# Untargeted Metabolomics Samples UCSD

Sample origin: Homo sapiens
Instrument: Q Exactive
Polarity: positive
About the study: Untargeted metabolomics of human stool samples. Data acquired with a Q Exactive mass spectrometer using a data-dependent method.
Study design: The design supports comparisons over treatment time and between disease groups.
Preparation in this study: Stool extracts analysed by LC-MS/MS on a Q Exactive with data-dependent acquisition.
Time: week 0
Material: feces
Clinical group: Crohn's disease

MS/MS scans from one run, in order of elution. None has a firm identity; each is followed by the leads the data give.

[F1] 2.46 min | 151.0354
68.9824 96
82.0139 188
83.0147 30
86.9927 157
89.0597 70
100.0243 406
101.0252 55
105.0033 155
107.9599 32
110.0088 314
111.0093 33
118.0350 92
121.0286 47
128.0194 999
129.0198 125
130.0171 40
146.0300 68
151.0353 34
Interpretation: Probably not a sample metabolite as such: magnesium adduct ion, MgC5H7N2O2+. Estimated probability 0.79.

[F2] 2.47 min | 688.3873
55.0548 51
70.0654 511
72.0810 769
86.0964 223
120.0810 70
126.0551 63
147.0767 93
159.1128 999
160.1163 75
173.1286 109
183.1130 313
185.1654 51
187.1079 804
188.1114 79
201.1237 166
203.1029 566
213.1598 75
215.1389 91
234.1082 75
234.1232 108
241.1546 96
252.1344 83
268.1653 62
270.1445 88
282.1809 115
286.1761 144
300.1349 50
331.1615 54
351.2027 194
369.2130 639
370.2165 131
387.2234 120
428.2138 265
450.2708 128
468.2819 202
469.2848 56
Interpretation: Low-mass fragments fit 173.1286 C8H17N2O2+, 159.1128 C7H15N2O2+, 147.0767 C5H11N2O3+, 126.0551 C6H8NO2+, 120.0810 C8H10N+, 86.0964 C5H12N+, 72.0810 C4H10N+, 70.0654 C4H8N+, 55.0548 C4H7+. Formula: undetermined. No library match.

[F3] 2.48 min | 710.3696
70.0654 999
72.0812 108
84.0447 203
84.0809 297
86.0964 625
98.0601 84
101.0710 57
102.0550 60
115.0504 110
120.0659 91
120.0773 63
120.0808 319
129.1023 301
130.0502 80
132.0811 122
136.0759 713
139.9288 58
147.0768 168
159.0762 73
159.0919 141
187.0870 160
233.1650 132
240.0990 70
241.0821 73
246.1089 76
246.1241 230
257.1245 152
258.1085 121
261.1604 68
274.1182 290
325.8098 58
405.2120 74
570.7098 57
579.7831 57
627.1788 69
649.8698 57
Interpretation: Low-mass fragments fit 159.0919 C10H11N2+, 159.0762 C6H11N2O3+, 147.0768 C5H11N2O3+, 136.0759 C8H10NO+, 132.0811 C9H10N+, 130.0502 C5H8NO3+, 129.1023 C6H13N2O+, 120.0808 C8H10N+, 120.0659 C4H10NO3+, 115.0504 C4H7N2O2+, 102.0550 C4H8NO2+, 101.0710 C4H9N2O+, 98.0601 C5H8NO+, 86.0964 C5H12N+, 84.0809 C5H10N+, 84.0447 C4H6NO+, 72.0812 C4H10N+, 70.0654 C4H8N+. Formula candidates: C44H48N5O4+, score 0.08. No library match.

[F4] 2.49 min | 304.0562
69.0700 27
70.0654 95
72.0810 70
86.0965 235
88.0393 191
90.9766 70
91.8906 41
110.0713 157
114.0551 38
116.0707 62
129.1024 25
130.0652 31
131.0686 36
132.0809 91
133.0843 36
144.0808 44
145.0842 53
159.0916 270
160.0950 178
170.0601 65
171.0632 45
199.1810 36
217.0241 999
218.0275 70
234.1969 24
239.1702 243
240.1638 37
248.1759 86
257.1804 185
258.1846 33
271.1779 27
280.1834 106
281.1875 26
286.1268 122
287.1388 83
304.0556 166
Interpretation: Low-mass fragments fit 116.0707 C5H10NO2+, 88.0393 C3H6NO2+, 86.0965 C5H12N+, 72.0810 C4H10N+, 70.0654 C4H8N+. Formula candidates: C13H10N3O6+, score 0.08. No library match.

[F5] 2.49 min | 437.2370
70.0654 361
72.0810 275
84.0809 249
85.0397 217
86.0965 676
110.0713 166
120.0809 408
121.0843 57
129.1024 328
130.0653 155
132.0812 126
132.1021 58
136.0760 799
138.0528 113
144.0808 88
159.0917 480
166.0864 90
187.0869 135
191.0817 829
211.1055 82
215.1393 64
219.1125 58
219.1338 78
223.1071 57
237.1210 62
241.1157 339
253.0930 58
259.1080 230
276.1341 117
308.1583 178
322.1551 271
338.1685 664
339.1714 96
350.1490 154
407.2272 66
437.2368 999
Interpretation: Ion C19H34N4NaO6+, likely [M+Na]+ of C19H34N4O6; structure open. Another ion of the same compound would help confirm this. Estimated probability 0.82.
Assigned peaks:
- 437.2368 precursor
- 407.2272 C18H32N4NaO5+
- 338.1685 C14H25N3NaO5+
- 308.1583 C13H23N3NaO4+
- 276.1341 C14H21NaO4+•
- 253.0930 C10H13N4O4+
- 241.1157 C9H18N2NaO4+
- 237.1210 C10H18N2NaO3+
- 223.1071 C11H15N2O3+
- 219.1338 C9H19N2O4+
- 219.1125 C12H15N2O2+
- 215.1393 C10H19N2O3+
- 211.1055 C8H16N2NaO3+
- 191.0817 C10H11N2O2+
- 187.0869 C11H11N2O+
- 166.0864 C9H12NO2+
- 159.0917 C10H11N2+
- 144.0808 C10H10N+
- 138.0528 C5H9NNaO2+
- 136.0760 C8H10NO+
- 132.1021 C6H14NO2+
- 132.0812 C9H10N+
- 130.0653 C9H8N+
- 129.1024 C6H13N2O+
- 120.0809 C8H10N+
- 110.0713 C5H8N3+
- 86.0965 C5H12N+
- 85.0397 C3H5N2O+
- 84.0809 C5H10N+
- 72.0810 C4H10N+
- 70.0654 C4H8N+

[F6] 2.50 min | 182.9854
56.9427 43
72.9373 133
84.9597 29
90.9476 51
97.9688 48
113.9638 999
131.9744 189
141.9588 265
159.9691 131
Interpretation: Likely inorganic or metal-containing ion. Estimated probability 0.80.

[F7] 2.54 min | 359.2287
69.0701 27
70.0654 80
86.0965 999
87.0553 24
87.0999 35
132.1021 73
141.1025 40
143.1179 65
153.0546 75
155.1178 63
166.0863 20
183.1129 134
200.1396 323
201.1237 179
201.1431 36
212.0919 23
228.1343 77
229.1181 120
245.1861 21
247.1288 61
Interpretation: [M+H]+ of C16H30N4O5; a weak lead is Asn-Leu-Ile, CCC(C)C(NC(=O)C(CC(C)C)NC(=O)C(N)CC(N)=O)C(=O)O or something close to it. Estimated probability 0.52.
Assigned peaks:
- 247.1288 C10H19N2O5+
- 229.1181 C10H17N2O4+
- 228.1343 C10H18N3O3+
- 201.1237 C9H17N2O3+
- 200.1396 C9H18N3O2+
- 183.1129 C9H15N2O2+
- 155.1178 C8H15N2O+
- 153.0546 C8H9O3+
- 143.1179 C7H15N2O+
- 141.1025 C7H13N2O+
- 132.1021 C6H14NO2+
- 86.0965 C5H12N+
- 70.0654 C4H8N+

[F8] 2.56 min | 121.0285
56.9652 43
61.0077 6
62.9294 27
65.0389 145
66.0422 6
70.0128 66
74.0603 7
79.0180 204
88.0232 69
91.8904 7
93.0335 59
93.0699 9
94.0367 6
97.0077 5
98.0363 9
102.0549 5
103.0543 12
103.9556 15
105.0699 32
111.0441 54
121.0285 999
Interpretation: Ion formula probably C7H5O2+. Estimated probability 0.56.
Assigned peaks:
- 121.0285 precursor
- 93.0335 C6H5O+
- 79.0180 C5H3O+
- 65.0389 C5H5+
Ranked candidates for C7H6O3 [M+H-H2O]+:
- Salicylic acid, O=C(O)c1ccccc1O: 0.13
- other: 0.87

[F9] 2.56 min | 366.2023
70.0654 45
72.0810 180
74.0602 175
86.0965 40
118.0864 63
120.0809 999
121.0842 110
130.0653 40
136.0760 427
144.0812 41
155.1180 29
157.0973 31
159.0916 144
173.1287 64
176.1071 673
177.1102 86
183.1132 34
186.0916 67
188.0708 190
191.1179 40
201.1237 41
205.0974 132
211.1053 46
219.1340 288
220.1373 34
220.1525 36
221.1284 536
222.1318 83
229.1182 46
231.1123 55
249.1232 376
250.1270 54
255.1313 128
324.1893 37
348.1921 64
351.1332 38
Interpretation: [M+H]+ of C18H27N3O5; a weak lead is Phe-Thr-Val, CC(C)C(NC(=O)C(NC(=O)C(N)Cc1ccccc1)C(C)O)C(=O)O or something close to it. Estimated probability 0.66.
Assigned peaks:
- 348.1921 C18H26N3O4+
- 249.1232 C13H17N2O3+
- 231.1123 C13H15N2O2+
- 229.1182 C10H17N2O4+
- 221.1284 C12H17N2O2+
- 219.1340 C9H19N2O4+
- 205.0974 C11H13N2O2+
- 201.1237 C9H17N2O3+
- 191.1179 C11H15N2O+
- 188.0708 C11H10NO2+
- 186.0916 C12H12NO+
- 176.1071 C11H14NO+
- 173.1287 C8H17N2O2+
- 159.0916 C10H11N2+
- 144.0812 C10H10N+
- 136.0760 C8H10NO+
- 120.0809 C8H10N+
- 118.0864 C5H12NO2+
- 74.0602 C3H8NO+
- 72.0810 C4H10N+
- 70.0654 C4H8N+
Ranked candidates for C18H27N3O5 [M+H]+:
- Phe-Thr-Val, CC(C)C(NC(=O)C(NC(=O)C(N)Cc1ccccc1)C(C)O)C(=O)O: 0.66
- other: 0.34

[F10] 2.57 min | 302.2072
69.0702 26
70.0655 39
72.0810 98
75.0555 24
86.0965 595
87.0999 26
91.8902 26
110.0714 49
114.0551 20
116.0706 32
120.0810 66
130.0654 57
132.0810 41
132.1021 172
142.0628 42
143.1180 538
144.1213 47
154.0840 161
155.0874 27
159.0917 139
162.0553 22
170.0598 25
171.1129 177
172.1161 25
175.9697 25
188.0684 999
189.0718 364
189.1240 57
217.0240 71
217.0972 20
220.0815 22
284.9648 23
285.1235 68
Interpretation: Ion C14H28N3O4+, likely [M+H]+ of C14H27N3O4; structure open. Estimated probability 0.92.
Assigned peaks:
- 189.1240 C8H17N2O3+
- 171.1129 C8H15N2O2+
- 159.0917 C10H11N2+
- 143.1180 C7H15N2O+
- 132.1021 C6H14NO2+
- 132.0810 C9H10N+
- 130.0654 C9H8N+
- 120.0810 C8H10N+
- 110.0714 C5H8N3+
- 86.0965 C5H12N+
- 72.0810 C4H10N+
Ranked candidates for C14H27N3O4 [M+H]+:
- Gly-Ile-Ile, CCC(C)C(NC(=O)C(NC(=O)CN)C(C)CC)C(=O)O: 0.18
- Gly-Leu-Ile, CCC(C)C(NC(=O)C(CC(C)C)NC(=O)CN)C(=O)O: 0.04
- other: 0.78

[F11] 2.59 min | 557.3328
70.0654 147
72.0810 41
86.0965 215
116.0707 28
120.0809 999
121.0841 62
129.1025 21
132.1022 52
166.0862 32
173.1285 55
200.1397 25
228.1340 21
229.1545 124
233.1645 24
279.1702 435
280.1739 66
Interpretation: Ion formula probably C30H45N4O6+. Estimated probability 0.86.
Assigned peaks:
- 279.1702 C15H23N2O3+
- 229.1545 C11H21N2O3+
- 173.1285 C8H17N2O2+
- 132.1022 C6H14NO2+
- 120.0809 C8H10N+
- 86.0965 C5H12N+
- 72.0810 C4H10N+
- 70.0654 C4H8N+
Ranked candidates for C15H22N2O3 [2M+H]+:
- H-Leu-Phe-OH, CC(C)CC(N)C(=O)NC(Cc1ccccc1)C(=O)O: 0.30
- H-Phe-Leu-OH, CC(C)CC(NC(=O)C(N)Cc1ccccc1)C(=O)O: 0.12
- H-Ile-Phe, CCC(C)C(N)C(=O)NC(Cc1ccccc1)C(=O)O: 0.08
- Phenylalanylisoleucine, CCC(C)C(NC(=O)C(N)Cc1ccccc1)C(=O)O: 0.07
- other: 0.43

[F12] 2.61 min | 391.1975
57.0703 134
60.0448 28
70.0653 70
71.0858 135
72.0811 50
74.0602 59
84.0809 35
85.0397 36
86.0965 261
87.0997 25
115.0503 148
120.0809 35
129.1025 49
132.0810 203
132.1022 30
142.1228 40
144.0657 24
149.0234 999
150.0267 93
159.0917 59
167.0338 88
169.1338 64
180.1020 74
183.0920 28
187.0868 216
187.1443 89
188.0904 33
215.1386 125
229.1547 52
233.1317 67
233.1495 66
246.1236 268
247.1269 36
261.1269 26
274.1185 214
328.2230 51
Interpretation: Ion C19H27N4O5+, likely [M+H]+ of C19H26N4O5; structure open. Estimated probability 0.84.
Assigned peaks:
- 274.1185 C14H16N3O3+
- 246.1236 C13H16N3O2+
- 233.1495 C10H21N2O4+
- 229.1547 C11H21N2O3+
- 215.1386 C10H19N2O3+
- 187.1443 C9H19N2O2+
- 187.0868 C11H11N2O+
- 180.1020 C10H14NO2+
- 169.1338 C9H17N2O+
- 167.0338 C8H7O4+
- 159.0917 C10H11N2+
- 149.0234 C8H5O3+
- 132.0810 C9H10N+
- 129.1025 C6H13N2O+
- 115.0503 C4H7N2O2+
- 86.0965 C5H12N+
- 74.0602 C3H8NO+
- 72.0811 C4H10N+
- 71.0858 C5H11+
- 70.0653 C4H8N+
- 57.0703 C4H9+
Ranked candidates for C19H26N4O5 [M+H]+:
- CC(C)C(NC(=O)C(Cc1c[nH]c2ccccc12)NC(=O)C(N)CO)C(=O)O: 0.48
- other: 0.52

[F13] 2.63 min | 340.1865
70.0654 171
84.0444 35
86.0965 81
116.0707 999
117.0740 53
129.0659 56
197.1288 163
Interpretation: [M+H]+ of C16H25N3O5; a weak lead is CCC(C)C(NC(=O)C1CCC(=O)N1)C(=O)N1CCCC1C(=O)O or something close to it. Estimated probability 0.60.
Assigned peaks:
- 197.1288 C10H17N2O2+
- 129.0659 C5H9N2O2+
- 116.0707 C5H10NO2+
- 86.0965 C5H12N+
- 70.0654 C4H8N+
Ranked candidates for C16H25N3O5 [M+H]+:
- CCC(C)C(NC(=O)C1CCC(=O)N1)C(=O)N1CCCC1C(=O)O: 0.60
- CC(C)CC(NC(=O)C1CCC(=O)N1)C(=O)N1CCCC1C(=O)O: 0.11
- other: 0.29

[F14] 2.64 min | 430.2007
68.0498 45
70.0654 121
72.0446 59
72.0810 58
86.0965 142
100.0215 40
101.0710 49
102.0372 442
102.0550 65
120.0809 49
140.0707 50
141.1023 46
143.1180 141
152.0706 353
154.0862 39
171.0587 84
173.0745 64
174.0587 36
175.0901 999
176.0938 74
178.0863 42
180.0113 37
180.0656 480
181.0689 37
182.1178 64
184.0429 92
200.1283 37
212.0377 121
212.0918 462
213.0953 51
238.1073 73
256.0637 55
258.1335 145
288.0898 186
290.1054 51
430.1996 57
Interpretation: Formula candidates: C19H32N3O6S+, score 0.60. Top candidate: [M+H]+ of C19H31N3O6S. Assuming C19H32N3O6S+: main product ions: 290.1054 C12H20NO5S+, 288.0898 C12H18NO5S+, 258.1335 C12H20NO5+, 256.0637 C11H14NO4S+, 238.1073 C12H16NO4+, 212.0918 C10H14NO4+, 212.0377 C9H10NO3S+, 184.0429 C8H10NO2S+, 182.1178 C10H16NO2+, 180.0656 C9H10NO3+, 178.0863 C10H12NO2+, 175.0901 C7H15N2OS+, 173.0745 C7H13N2OS+, 171.0587 C7H11N2OS+, 152.0706 C8H10NO2+, 143.1180 C7H15N2O+, 141.1023 C7H13N2O+, 140.0707 C7H10NO2+, 120.0809 C8H10N+, 102.0550 C4H8NO2+, 102.0372 C4H8NS+, 101.0710 C4H9N2O+, 100.0215 C4H6NS+, 86.0965 C5H12N+, 72.0810 C4H10N+, 72.0446 C3H6NO+, 70.0654 C4H8N+, 68.0498 C4H6N+. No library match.

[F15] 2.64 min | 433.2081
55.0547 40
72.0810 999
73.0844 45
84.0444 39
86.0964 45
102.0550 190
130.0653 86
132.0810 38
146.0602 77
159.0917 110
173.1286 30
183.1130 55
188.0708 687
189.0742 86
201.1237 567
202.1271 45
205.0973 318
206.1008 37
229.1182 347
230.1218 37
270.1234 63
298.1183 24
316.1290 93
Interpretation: [M+H]+ of C21H28N4O6; a weak lead is CC(C)C(N)C(=O)NC(CCC(=O)O)C(=O)NC(Cc1c[nH]c2ccccc12)C(=O)O or something close to it. Estimated probability 0.52.
Assigned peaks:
- 316.1290 C16H18N3O4+
- 270.1234 C15H16N3O2+
- 229.1182 C10H17N2O4+
- 205.0973 C11H13N2O2+
- 201.1237 C9H17N2O3+
- 188.0708 C11H10NO2+
- 183.1130 C9H15N2O2+
- 159.0917 C10H11N2+
- 146.0602 C9H8NO+
- 130.0653 C9H8N+
- 102.0550 C4H8NO2+
- 86.0964 C5H12N+
- 72.0810 C4H10N+
- 55.0547 C4H7+
Ranked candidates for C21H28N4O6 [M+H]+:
- CC(C)C(N)C(=O)NC(CCC(=O)O)C(=O)NC(Cc1c[nH]c2ccccc12)C(=O)O: 0.34
- CC(C)C(NC(=O)C(N)CCC(=O)O)C(=O)NC(Cc1c[nH]c2ccccc12)C(=O)O: 0.07
- other: 0.59

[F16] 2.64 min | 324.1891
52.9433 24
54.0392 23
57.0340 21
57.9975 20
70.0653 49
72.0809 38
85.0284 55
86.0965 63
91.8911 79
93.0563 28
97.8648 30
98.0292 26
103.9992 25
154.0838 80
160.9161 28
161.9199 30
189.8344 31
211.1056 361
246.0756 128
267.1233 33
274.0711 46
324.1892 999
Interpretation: Ion formula probably C14H27N3NaO4+. Estimated probability 0.54.
Assigned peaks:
- 324.1892 precursor
- 211.1056 C8H16N2NaO3+
- 154.0838 C6H13NNaO2+
- 86.0965 C5H12N+
- 85.0284 C4H5O2+
- 72.0809 C4H10N+
- 70.0653 C4H8N+
- 57.0340 C3H5O+
Ranked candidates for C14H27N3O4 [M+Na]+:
- Ile-Val-Ala, CCC(C)C(N)C(=O)NC(C(=O)NC(C)C(=O)O)C(C)C: 0.07
- Leu-Val-Ala, CC(C)CC(N)C(=O)NC(C(=O)NC(C)C(=O)O)C(C)C: 0.04
- Ile-Leu-Gly, CCC(C)C(N)C(=O)NC(CC(C)C)C(=O)NCC(=O)O: 0.03
- other: 0.86
